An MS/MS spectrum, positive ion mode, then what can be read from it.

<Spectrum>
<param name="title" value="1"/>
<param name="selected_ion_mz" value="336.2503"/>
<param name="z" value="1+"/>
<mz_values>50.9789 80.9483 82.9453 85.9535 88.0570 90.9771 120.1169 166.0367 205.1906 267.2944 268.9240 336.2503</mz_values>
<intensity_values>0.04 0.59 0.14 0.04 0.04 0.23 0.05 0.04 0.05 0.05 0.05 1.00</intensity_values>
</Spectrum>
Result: Best ion formula, uncertain: C18H35NNaO3+. Another ion of the same compound would help confirm this. Observed at 276 s.

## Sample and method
Organism or sample type: Homo sapiens
MS platform: Q Exactive
Sample metadata: material: blood plasma
Project: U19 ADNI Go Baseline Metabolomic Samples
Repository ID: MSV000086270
